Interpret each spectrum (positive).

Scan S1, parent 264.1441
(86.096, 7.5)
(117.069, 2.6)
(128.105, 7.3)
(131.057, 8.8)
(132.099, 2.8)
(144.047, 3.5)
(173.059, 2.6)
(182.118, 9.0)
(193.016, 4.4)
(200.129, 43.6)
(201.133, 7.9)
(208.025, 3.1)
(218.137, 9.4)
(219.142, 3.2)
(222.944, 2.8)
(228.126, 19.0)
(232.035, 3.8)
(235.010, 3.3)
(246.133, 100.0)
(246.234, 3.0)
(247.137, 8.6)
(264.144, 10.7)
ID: C11H22NO6+; most likely C11H21NO6 as [M+H]+. No structure assigned. Likely class: Carboxylic acids and derivatives. This scan alone may not settle the call. Eluted at 31 s.
Structure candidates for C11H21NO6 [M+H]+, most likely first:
0.17 CC(C)CC(NCC(=O)C(O)C(O)CO)C(=O)O
0.05 CC(C)CC(NCC1(O)OCC(O)C1O)C(=O)O (in silico)
0.78 something else
Annotated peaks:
264.144 = precursor
246.133 = C11H20NO5+ loss of H2O
218.137 = C10H20NO4+ loss of CH2O2
182.118 = C10H16NO2+ loss of CH6O4
86.096 = C5H12N+ loss of C6H10O6

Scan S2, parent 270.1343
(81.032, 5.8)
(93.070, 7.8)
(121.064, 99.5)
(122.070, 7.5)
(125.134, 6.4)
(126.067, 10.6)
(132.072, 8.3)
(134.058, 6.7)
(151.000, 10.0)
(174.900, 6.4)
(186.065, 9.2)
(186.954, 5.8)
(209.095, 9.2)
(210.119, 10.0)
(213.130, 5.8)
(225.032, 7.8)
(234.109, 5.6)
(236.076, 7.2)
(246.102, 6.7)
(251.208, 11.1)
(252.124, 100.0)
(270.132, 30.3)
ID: Tentative composition C14H16N5O+. Eluted at 31 s.
Structure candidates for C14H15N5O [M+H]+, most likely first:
0.14 Cn1ncc2c(NCc3ccccc3CO)ncnc21
0.05 COc1ccc(CNc2ncnc3c2cnn3C)cc1
0.81 something else
Annotated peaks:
270.132 = precursor
252.124 = C14H14N5+ loss of H2O
186.065 = C10H8N3O+ loss of C4H8N2
121.064 = C8H9O+ loss of C6H7N5
93.070 = C7H9+ loss of C7H7N5O

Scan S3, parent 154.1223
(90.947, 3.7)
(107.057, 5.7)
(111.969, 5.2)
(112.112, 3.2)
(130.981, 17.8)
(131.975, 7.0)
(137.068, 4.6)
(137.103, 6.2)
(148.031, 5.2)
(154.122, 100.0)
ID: C9H16NO+; most likely C9H15NO as [M+H]+. No structure assigned. Eluted at 31 s.

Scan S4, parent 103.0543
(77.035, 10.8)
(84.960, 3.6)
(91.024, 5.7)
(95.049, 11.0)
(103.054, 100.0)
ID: Tentative composition C8H7+. Eluted at 38 s.

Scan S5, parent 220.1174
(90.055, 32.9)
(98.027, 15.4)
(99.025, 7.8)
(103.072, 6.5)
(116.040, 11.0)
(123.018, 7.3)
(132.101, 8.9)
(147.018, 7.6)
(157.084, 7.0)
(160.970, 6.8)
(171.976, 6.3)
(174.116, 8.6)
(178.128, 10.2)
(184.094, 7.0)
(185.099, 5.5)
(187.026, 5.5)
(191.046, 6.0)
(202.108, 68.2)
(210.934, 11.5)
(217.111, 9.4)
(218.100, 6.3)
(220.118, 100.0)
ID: C9H18NO5+; most likely C9H17NO5 as [M+H]+. No structure assigned. Eluted at 50 s.
Structure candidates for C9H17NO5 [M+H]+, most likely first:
0.43 pantothenic acid, CC(C)(CO)C(O)C(=O)NCCC(=O)O
0.06 Hyacinthacine c4, CC1C(O)C(O)C2C(O)C(O)C(CO)N12
0.51 something else
Annotated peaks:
220.118 = precursor
202.108 = C9H16NO4+ loss of H2O
132.101 = C6H14NO2+ loss of C3H4O3
90.055 = C3H8NO2+ loss of C6H10O3

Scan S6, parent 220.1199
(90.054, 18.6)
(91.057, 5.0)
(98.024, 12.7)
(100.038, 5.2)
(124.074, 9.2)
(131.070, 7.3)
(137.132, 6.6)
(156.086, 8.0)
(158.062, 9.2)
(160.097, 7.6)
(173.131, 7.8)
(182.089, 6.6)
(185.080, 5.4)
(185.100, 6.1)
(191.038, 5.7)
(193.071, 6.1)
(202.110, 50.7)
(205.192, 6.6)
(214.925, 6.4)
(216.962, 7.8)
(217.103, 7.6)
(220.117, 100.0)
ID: Mass differences fit H2O to 202.110. Eluted at 51 s.

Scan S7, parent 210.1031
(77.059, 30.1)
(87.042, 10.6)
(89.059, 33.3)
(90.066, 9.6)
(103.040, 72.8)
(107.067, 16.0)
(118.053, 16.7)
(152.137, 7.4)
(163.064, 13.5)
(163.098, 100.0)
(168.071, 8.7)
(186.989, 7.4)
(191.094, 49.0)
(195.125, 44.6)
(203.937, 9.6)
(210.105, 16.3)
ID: No annotation. Eluted at 53 s.

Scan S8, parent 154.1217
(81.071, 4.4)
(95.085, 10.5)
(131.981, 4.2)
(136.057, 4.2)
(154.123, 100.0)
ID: Tentative composition C9H16NO+. This scan alone may not settle the call. Eluted at 93 s.

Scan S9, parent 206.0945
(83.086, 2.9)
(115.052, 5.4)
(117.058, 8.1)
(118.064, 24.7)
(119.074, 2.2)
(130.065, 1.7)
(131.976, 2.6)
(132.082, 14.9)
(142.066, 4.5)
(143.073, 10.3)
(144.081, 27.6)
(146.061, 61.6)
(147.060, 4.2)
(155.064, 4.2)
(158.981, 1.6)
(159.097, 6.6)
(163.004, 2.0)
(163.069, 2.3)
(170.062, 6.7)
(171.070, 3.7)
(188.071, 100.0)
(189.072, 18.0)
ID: By mass alone: 144.081 C10H10N+, 118.064 C8H8N+. Eluted at 93 s.

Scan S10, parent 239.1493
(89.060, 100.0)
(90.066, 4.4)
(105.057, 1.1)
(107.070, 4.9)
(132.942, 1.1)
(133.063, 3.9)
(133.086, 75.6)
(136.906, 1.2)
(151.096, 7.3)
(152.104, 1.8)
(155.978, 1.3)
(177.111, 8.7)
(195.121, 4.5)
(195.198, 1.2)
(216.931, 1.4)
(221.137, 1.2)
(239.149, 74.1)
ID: [M+H]+ of C10H22O6, probably pentaethylene glycol, OCCOCCOCCOCCOCCO. Likely class: Organooxygen compounds. Eluted at 105 s.
Structure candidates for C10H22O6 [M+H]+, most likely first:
0.75 pentaethylene glycol, OCCOCCOCCOCCOCCO
0.25 something else
Annotated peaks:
239.149 = precursor
151.096 = C6H15O4+ from *OCCOCCOCCO
107.070 = C4H11O3+ from *OCCOCCO
89.060 = C4H9O2+ from *CCOCCO

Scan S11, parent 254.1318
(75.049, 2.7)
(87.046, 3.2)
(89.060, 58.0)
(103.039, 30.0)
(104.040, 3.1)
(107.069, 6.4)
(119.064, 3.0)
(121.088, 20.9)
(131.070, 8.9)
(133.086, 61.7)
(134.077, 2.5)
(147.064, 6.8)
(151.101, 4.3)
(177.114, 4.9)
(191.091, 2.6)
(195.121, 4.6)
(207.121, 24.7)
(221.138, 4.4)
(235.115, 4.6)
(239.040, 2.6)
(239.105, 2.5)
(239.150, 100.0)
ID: Unassigned. Eluted at 107 s.

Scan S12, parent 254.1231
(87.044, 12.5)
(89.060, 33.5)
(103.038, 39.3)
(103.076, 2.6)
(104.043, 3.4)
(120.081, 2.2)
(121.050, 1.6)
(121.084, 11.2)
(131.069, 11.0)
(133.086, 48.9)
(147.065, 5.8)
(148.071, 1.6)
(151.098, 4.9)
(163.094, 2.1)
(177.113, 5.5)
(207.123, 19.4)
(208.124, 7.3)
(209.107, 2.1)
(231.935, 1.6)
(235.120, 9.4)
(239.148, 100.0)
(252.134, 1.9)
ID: Tentative composition C9H20NO7+. Eluted at 107 s.

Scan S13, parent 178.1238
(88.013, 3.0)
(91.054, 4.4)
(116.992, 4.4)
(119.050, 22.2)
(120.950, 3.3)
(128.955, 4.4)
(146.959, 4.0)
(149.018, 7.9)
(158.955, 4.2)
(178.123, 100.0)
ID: Composition C11H16NO+; not identified further. This scan alone may not settle the call. Eluted at 112 s.

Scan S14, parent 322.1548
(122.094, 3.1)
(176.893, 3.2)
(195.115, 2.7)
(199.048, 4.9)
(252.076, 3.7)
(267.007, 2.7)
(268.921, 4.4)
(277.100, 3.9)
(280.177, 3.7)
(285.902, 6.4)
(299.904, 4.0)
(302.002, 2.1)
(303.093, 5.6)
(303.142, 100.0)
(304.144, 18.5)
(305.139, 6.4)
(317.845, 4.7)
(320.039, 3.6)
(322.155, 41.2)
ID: Tentative composition C19H20N3O2+. This scan alone may not settle the call. Eluted at 117 s.

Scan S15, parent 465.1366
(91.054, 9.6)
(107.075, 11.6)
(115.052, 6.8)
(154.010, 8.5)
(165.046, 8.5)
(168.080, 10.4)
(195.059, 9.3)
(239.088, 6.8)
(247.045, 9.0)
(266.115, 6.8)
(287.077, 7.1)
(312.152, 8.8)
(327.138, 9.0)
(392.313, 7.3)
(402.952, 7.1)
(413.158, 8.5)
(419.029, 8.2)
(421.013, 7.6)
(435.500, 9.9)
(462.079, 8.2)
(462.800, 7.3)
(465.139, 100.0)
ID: Tentative composition C20H26NaO11+. This scan alone may not settle the call. Eluted at 125 s.

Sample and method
Species: Homo sapiens
Acquired on: maXis impact HD
Extract: 90% ethanol-water
Material: stool (fecal swab)
Method: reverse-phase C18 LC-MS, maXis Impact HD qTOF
Data set: American Gut Phase 1 - Metabolomics
Tags: human, stool, fecal, metabolome
MassIVE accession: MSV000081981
